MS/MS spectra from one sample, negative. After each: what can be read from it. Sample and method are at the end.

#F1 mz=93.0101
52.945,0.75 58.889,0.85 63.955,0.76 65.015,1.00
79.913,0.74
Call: Reads as inorganic or metal-containing ion. (p = 0.65) The spectrum may be mixed. RT = 30.0 min Collision energy 53.

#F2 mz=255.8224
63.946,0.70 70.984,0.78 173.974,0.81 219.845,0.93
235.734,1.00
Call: Reads as inorganic or metal-containing ion. (p = 0.65). RT = 30.9 min Collision energy 53.

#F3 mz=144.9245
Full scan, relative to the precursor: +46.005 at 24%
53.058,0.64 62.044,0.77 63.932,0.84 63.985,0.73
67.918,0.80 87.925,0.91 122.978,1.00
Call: Reads as inorganic or metal-containing ion. (p = 0.65). RT = 31.0 min Collision energy 53.

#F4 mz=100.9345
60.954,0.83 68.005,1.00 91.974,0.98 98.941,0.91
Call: Reads as inorganic or metal-containing ion. (p = 0.65). RT = 31.2 min Collision energy 53.

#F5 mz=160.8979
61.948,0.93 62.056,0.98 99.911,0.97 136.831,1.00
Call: Reads as inorganic or metal-containing ion. (p = 0.65) The spectrum may be mixed. RT = 31.3 min Collision energy 53.

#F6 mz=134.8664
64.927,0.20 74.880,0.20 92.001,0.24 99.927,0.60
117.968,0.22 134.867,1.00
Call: Reads as inorganic or metal-containing ion. (p = 0.65) The spectrum may be mixed. RT = 31.4 min Collision energy 53.

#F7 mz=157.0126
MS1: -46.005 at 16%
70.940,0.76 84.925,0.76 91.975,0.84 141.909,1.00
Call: Reads as inorganic or metal-containing ion. (p = 0.65). RT = 32.1 min Collision energy 53.

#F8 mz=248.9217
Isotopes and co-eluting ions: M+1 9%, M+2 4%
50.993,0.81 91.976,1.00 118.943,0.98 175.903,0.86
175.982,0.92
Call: Reads as inorganic or metal-containing ion. (p = 0.65). RT = 32.2 min Collision energy 53.

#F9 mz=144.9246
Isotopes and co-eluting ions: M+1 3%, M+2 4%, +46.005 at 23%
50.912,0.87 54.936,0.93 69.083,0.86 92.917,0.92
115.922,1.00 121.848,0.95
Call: Reads as inorganic or metal-containing ion. (p = 0.65). RT = 32.3 min Collision energy 53.

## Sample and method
Source: Rattus norvegicus
MS platform: Thermo Q Exactive Orbitrap
Preparation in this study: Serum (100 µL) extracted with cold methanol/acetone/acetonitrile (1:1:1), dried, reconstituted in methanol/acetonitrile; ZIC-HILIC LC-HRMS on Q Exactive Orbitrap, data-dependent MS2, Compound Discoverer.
Treatment: fluoxetine
Health: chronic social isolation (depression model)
Time: 3 weeks treatment
Material: serum
Dose: 15 mg/kg/day
Study: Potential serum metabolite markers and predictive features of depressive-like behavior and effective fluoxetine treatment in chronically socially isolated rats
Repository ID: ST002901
